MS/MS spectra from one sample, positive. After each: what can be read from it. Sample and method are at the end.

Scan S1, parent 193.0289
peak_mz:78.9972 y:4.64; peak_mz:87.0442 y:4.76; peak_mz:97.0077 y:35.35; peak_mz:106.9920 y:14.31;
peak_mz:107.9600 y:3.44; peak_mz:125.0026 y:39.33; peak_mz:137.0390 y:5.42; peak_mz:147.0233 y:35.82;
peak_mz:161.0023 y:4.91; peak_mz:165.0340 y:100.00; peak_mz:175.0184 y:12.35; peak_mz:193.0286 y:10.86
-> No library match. No confident formula. Precursor loses H2O to 175.0184, CO to 165.0340, CH2O2 to 147.0233. tR 0.8 min.

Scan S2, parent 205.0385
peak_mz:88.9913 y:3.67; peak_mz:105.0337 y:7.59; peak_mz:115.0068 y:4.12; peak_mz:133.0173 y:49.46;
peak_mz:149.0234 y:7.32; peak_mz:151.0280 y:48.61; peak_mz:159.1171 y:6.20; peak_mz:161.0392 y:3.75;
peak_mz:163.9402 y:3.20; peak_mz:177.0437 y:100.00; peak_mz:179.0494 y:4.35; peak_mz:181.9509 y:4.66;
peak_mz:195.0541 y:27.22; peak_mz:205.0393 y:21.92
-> Probably not a sample metabolite as such: calcium adduct ion, CaC6H13O5+. Estimated probability 0.88. tR 1.3 min.

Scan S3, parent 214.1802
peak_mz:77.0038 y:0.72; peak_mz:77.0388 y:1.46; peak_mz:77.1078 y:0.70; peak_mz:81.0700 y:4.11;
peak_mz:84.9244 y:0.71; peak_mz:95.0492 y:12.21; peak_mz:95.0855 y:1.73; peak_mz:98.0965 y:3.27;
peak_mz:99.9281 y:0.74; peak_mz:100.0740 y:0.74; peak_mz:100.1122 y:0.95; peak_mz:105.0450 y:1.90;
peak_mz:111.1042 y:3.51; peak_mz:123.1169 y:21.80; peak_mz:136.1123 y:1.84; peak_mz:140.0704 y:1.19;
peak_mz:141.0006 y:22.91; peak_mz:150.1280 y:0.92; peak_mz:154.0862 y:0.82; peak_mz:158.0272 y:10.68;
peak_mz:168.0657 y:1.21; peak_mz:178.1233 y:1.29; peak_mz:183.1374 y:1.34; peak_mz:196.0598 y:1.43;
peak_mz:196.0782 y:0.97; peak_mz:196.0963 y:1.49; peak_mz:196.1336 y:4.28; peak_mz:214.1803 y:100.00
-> Likely formula C12H23NO2 ([M+H]+, ion C12H24NO2+). Estimated probability 0.93. tR 2.3 min.
Peak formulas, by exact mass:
- 214.1803: C12H24NO2+ (precursor)
- 183.1374: C11H19O2+ loss of CH5N
- 150.1280: C10H16N+ loss of C2H8O2
- 136.1123: C9H14N+ loss of C3H10O2
- 123.1169: C9H15+ loss of C3H9NO2
- 100.1122: C6H14N+ loss of C6H10O2
- 98.0965: C6H12N+ loss of C6H12O2
- 95.0855: C7H11+ loss of C5H13NO2
- 95.0492: C6H7O+ loss of C6H17NO
- 81.0700: C6H9+ loss of C6H15NO2
- 77.0388: C6H5+ loss of C6H19NO2

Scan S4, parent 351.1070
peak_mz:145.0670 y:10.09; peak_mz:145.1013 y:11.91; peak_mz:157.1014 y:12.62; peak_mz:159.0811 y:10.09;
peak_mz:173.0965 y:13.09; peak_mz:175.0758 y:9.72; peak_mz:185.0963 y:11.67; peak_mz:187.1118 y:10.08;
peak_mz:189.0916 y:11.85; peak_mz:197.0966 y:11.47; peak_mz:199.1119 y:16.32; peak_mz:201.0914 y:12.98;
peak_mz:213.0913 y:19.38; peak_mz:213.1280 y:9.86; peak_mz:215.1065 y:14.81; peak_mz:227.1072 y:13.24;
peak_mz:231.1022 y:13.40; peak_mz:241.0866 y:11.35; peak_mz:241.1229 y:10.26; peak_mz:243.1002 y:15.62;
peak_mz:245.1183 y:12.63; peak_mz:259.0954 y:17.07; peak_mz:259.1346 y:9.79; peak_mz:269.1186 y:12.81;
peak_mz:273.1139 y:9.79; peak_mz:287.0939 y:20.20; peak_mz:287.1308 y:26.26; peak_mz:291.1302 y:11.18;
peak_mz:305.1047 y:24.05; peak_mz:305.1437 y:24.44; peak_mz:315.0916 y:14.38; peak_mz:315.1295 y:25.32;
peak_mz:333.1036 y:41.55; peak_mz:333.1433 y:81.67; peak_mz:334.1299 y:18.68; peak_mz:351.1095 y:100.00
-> Best ion formula, uncertain: C17H19O8+. May be an in-source fragment. tR 3.2 min.

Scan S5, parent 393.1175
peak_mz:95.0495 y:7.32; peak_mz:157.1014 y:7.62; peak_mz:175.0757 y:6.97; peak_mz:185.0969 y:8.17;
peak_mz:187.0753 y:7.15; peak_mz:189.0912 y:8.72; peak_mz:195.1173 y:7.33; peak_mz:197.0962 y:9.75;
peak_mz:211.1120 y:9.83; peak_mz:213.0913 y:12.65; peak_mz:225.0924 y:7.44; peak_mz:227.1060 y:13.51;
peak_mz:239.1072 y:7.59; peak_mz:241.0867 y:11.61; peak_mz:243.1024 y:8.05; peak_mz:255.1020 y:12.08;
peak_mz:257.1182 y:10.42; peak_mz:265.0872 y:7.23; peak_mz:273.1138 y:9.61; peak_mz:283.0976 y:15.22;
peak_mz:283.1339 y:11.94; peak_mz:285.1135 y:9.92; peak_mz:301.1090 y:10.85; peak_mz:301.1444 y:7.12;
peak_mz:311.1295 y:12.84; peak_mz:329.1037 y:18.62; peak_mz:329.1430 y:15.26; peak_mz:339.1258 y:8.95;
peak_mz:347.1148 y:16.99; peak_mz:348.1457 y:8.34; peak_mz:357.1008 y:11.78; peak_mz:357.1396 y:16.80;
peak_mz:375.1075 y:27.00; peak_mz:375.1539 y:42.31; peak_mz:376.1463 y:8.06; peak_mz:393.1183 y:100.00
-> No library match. No confident formula. Precursor loses H2O to 375.1075. By mass alone: 157.1014 C12H13+, 95.0495 C6H7O+. tR 3.4 min.

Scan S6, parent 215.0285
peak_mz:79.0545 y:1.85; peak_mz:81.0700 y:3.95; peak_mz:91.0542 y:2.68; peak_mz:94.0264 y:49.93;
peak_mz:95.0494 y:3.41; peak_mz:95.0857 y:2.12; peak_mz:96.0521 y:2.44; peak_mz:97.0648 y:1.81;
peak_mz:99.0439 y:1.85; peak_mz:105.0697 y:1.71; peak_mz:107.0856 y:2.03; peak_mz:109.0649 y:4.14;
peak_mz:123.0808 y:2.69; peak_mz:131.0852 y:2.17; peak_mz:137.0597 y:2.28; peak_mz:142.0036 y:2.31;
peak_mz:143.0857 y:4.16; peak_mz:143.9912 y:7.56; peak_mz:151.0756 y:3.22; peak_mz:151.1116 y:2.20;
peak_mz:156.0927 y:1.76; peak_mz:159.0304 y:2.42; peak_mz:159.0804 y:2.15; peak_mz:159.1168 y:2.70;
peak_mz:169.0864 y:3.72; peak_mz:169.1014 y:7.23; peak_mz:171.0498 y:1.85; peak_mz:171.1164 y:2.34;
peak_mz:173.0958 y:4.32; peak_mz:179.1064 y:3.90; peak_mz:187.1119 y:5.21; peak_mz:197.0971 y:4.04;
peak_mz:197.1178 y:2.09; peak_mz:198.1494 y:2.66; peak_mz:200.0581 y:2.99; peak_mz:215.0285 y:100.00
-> [M+Na]+ of C6H12N2OS2; best candidate, uncertain: (3-amino-3-oxopropyl) N,N-dimethylcarbamodithioate, CN(C)C(=S)SCCC(N)=O. This ion alone may not settle the call. Estimated probability 0.66. tR 3.9 min.
Peak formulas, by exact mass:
- 215.0285: C6H12N2NaOS2+ (precursor)
- 143.9912: C3H7NNaS2+ loss of C3H5NO
- 95.0494: C6H7O+ loss of H5N2NaS2
- 94.0264: C3H5NNaO+ loss of C3H7NS2
- 81.0700: C6H9+ loss of H3N2NaOS2

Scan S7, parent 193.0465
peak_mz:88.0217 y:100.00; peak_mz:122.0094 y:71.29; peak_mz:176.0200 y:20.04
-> [M+H]+ of C6H12N2OS2; best candidate, uncertain: (3-amino-3-oxopropyl) N,N-dimethylcarbamodithioate, CN(C)C(=S)SCCC(N)=O. Likely class: Carboxylic acids and derivatives. Estimated probability 0.59. tR 3.9 min.
Peak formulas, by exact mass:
- 176.0200: C6H10NOS2+ loss of NH3
- 122.0094: C3H8NS2+ loss of C3H5NO
- 88.0217: C3H6NS+ loss of C3H7NOS
Structure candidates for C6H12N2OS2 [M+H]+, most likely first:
- (3-amino-3-oxopropyl) N,N-dimethylcarbamodithioate, CN(C)C(=S)SCCC(N)=O, p=0.59
- other, p=0.41

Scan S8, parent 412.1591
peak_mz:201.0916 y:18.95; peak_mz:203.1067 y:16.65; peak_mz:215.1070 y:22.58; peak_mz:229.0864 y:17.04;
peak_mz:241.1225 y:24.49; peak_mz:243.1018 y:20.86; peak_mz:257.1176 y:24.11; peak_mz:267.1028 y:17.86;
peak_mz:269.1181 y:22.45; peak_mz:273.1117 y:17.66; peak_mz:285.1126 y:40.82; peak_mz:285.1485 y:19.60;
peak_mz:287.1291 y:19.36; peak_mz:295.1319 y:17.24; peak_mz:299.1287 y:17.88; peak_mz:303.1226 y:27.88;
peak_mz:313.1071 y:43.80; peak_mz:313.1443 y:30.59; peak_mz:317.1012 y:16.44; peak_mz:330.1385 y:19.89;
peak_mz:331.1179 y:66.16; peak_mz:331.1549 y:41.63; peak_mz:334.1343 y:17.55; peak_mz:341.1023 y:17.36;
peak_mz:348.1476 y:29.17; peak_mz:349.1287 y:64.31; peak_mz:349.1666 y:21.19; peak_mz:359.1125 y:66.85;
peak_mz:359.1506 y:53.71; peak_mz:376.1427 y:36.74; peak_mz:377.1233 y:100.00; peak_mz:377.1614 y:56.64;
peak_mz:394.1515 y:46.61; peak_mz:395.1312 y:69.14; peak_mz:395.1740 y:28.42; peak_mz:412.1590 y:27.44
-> Likely formula C19H22O9 ([M+NH4]+, ion C19H26NO9+). Estimated probability 0.90. tR 4.1 min.
Peak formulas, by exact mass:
- 412.1590: C19H26NO9+ (precursor)
- 377.1233: C19H21O8+ loss of H2O + NH3
- 359.1125: C19H19O7+ loss of 2 H2O + NH3
- 349.1287: C18H21O7+ loss of CH5NO2
- 341.1023: C19H17O6+ loss of H9NO3
- 331.1179: C18H19O6+ loss of CH7NO3
- 313.1071: C18H17O5+ loss of CH9NO4
- 303.1226: C17H19O5+ loss of C2H7NO4
- 299.1287: C18H19O4+ loss of CH7NO5
- 285.1485: C18H21O3+ loss of CH5NO6
- 285.1126: C17H17O4+ loss of C2H9NO5
- 273.1117: C16H17O4+ loss of C3H9NO5
- 269.1181: C17H17O3+ loss of C2H9NO6
- 267.1028: C17H15O3+ loss of C2H11NO6
- 257.1176: C16H17O3+ loss of C3H9NO6
- 243.1018: C15H15O3+ loss of C4H11NO6
- 241.1225: C16H17O2+ loss of C3H9NO7
- 229.0864: C14H13O3+ loss of C5H13NO6
- 215.1070: C14H15O2+ loss of C5H11NO7
- 203.1067: C13H15O2+
- 201.0916: C13H13O2+

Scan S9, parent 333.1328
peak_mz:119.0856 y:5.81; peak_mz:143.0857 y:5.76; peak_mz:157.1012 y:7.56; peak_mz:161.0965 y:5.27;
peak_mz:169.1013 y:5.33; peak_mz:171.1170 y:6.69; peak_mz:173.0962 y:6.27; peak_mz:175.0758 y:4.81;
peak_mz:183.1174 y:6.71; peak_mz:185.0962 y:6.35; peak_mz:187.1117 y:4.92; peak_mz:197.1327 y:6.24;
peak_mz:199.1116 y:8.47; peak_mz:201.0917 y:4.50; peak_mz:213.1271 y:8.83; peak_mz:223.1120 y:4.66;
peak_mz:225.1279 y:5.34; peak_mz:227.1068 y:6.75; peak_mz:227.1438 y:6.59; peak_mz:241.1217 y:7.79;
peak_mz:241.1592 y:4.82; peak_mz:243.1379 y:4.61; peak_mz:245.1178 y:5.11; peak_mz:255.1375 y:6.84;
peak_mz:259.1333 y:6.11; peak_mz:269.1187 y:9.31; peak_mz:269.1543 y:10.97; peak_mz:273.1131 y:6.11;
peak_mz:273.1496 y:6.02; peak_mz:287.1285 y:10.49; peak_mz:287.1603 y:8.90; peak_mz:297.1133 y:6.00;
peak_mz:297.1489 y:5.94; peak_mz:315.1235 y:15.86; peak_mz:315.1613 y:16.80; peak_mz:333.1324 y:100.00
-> Ion formula C18H21O6+; adduct and structure open. May be an in-source fragment. Estimated probability 0.95. tR 5.2 min.
Peak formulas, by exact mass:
- 333.1324: C18H21O6+ (precursor)
- 315.1235: C18H19O5+ loss of H2O
- 297.1133: C18H17O4+ loss of 2 H2O
- 287.1285: C17H19O4+ loss of CH2O2
- 273.1131: C16H17O4+ loss of C2H4O2
- 259.1333: C16H19O3+ loss of C2H2O3
- 255.1375: C17H19O2+ loss of CH2O4
- 245.1178: C15H17O3+ loss of C3H4O3
- 243.1379: C16H19O2+ loss of C2H2O4
- 241.1217: C16H17O2+ loss of C2H4O4
- 227.1438: C16H19O+ loss of C2H2O5
- 227.1068: C15H15O2+ loss of C3H6O4
- 225.1279: C16H17O+ loss of C2H4O5
- 223.1120: C16H15O+ loss of C2H6O5
- 213.1271: C15H17O+ loss of C3H4O5
- 201.0917: C13H13O2+ loss of C5H8O4
- 199.1116: C14H15O+ loss of C4H6O5
- 197.1327: C15H17+ loss of C3H4O6
- 187.1117: C13H15O+ loss of C5H6O5
- 185.0962: C13H13O+ loss of C5H8O5
- 183.1174: C14H15+ loss of C4H6O6
- 175.0758: C11H11O2+ loss of C7H10O4
- 173.0962: C12H13O+ loss of C6H8O5
- 171.1170: C13H15+ loss of C5H6O6
- 169.1013: C13H13+ loss of C5H8O6
- 161.0965: C11H13O+ loss of C7H8O5
- 157.1012: C12H13+ loss of C6H8O6
- 143.0857: C11H11+ loss of C7H10O6
- 119.0856: C9H11+

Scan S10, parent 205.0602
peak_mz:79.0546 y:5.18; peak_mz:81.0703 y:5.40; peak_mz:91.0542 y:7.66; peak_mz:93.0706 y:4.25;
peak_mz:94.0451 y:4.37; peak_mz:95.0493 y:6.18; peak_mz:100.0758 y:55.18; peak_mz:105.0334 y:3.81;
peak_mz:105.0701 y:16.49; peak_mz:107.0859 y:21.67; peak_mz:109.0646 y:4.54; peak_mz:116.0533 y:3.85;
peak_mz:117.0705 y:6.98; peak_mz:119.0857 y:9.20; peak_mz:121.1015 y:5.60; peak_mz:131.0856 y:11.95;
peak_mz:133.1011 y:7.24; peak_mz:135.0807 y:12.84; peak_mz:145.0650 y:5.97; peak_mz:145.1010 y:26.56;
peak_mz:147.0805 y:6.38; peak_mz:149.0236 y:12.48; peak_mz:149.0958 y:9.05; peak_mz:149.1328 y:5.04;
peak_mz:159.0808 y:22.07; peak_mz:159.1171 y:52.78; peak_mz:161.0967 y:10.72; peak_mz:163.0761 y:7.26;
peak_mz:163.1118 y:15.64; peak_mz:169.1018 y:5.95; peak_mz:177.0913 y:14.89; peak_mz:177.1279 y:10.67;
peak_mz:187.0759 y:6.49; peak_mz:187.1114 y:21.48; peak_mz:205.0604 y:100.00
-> Ion formula C6H15NaO4P+; adduct and structure open. This ion alone may not settle the call. Some main peaks are unassigned, so the spectrum may be mixed. tR 5.4 min.

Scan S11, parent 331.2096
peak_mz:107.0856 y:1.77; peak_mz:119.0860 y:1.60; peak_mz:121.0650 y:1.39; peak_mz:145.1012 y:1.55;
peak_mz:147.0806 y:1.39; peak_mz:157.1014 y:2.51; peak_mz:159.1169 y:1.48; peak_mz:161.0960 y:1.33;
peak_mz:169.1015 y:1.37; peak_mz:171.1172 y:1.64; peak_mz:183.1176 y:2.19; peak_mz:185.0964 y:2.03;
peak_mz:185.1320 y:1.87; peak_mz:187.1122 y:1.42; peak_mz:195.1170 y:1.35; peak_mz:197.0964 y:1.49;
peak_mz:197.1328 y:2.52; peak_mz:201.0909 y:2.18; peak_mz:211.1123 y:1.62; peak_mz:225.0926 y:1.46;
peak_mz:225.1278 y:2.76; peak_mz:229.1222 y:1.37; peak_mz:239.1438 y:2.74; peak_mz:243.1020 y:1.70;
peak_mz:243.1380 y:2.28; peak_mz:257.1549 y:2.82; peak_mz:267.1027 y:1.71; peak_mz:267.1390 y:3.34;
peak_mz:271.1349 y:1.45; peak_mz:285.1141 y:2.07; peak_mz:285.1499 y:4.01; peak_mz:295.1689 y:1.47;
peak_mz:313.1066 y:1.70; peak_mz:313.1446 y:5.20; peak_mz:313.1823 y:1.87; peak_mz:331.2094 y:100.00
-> Probably not a sample metabolite as such: calcium adduct ion, CaC15H35N2OS+. Estimated probability 0.55. tR 5.6 min.

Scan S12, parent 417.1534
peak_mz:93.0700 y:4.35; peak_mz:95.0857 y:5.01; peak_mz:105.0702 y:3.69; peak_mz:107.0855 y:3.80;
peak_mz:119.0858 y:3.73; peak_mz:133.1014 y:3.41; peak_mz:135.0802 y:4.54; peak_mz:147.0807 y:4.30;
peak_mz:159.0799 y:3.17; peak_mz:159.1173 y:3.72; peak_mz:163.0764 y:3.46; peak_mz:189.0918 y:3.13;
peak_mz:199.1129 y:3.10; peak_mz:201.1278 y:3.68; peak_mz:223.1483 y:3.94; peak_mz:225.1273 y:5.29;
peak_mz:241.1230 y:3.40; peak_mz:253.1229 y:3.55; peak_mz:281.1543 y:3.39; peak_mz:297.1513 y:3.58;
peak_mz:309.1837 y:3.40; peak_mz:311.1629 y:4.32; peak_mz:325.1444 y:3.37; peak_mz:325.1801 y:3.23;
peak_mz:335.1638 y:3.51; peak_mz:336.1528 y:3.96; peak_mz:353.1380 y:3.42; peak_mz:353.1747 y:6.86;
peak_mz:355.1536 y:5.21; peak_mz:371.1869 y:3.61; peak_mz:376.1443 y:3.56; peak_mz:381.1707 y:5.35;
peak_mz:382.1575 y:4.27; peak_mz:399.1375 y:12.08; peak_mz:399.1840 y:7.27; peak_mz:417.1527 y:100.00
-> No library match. No confident formula. Precursor loses CH2O2 + H2O to 353.1380. By mass alone: 159.1173 C12H15+, 135.0802 C9H11O+, 133.1014 C10H13+, 119.0858 C9H11+, 107.0855 C8H11+, 105.0702 C8H9+, 95.0857 C7H11+, 93.0700 C7H9+. tR 5.8 min.

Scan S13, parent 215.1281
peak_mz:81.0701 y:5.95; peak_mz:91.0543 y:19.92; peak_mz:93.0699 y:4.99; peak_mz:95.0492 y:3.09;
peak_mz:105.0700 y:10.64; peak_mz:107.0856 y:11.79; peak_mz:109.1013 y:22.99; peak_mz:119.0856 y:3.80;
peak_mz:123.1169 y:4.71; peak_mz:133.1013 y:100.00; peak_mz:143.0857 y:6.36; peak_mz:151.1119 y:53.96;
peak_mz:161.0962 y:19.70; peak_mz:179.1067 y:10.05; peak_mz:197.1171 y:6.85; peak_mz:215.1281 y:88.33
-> A weak lead: FA 11:2;O2, C11H18O4, [M+H]+. Estimated probability 0.61. tR 6.0 min.
Peak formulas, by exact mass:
- 215.1281: C11H19O4+ (precursor)
- 197.1171: C11H17O3+ loss of H2O
- 179.1067: C11H15O2+ loss of 2 H2O
- 161.0962: C11H13O+ loss of 3 H2O
- 151.1119: C10H15O+ loss of CH2O2 + H2O
- 143.0857: C11H11+ loss of H8O4
- 133.1013: C10H13+ loss of CH6O4
- 123.1169: C9H15+ loss of C2H4O4
- 109.1013: C8H13+ loss of C3H6O4
- 107.0856: C8H11+ loss of C3H8O4
- 105.0700: C8H9+ loss of C3H10O4
- 93.0699: C7H9+ loss of C4H10O4
- 91.0543: C7H7+ loss of C4H12O4
- 81.0701: C6H9+ loss of C5H10O4

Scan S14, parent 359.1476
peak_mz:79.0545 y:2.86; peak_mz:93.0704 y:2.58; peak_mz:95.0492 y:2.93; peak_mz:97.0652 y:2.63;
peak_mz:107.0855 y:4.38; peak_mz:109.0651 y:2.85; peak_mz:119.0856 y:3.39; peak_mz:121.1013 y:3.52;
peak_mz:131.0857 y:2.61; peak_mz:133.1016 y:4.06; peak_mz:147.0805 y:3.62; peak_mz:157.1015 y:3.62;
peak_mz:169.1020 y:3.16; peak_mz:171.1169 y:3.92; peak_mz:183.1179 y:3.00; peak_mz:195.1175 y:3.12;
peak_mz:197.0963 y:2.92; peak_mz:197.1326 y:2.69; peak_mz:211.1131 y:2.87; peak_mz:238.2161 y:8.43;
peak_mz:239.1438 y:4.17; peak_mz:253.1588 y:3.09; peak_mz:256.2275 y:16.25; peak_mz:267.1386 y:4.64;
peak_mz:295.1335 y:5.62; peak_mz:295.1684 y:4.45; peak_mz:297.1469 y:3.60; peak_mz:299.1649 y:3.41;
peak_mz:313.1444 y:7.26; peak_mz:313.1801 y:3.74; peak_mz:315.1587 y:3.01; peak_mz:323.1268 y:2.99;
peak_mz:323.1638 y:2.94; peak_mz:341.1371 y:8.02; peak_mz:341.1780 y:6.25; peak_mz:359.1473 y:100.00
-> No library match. No confident formula. Precursor loses H2O to 341.1371, 2 H2O to 323.1268, CO2 to 315.1587. By mass alone: 171.1169 C13H15+, 157.1015 C12H13+, 133.1016 C10H13+, 131.0857 C10H11+, 121.1013 C9H13+, 119.0856 C9H11+, 109.0651 C7H9O+, 107.0855 C8H11+, 97.0652 C6H9O+, 95.0492 C6H7O+, 93.0704 C7H9+, 79.0545 C6H7+. tR 6.2 min.

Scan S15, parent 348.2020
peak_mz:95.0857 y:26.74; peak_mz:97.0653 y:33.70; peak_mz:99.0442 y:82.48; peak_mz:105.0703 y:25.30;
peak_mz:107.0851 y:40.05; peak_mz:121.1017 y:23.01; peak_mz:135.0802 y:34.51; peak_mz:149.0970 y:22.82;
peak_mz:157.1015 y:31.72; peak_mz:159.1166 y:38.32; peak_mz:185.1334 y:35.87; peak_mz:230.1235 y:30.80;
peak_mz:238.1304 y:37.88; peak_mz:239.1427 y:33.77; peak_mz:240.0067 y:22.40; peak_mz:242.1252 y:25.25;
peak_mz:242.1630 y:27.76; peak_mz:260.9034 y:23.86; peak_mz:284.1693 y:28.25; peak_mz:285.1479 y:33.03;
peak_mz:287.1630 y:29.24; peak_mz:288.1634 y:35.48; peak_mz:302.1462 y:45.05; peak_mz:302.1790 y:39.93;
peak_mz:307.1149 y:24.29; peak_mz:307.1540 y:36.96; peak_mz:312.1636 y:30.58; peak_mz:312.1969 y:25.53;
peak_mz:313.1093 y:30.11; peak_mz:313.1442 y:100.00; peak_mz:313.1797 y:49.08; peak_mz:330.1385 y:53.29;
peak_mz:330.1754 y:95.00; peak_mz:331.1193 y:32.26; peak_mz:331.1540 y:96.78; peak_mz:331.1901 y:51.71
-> Ion formula C16H30NO7+; adduct and structure open. This ion alone may not settle the call. tR 6.5 min.

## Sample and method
Source given for the study: environmental samples
Mass spectrometer: Q Exactive
Material: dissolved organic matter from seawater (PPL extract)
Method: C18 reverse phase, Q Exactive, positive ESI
Extract: solid phase extraction (PPL), methanol
Dataset: Lab ETNP 2017 and 2018
Keywords: DOM, marine metabolomes
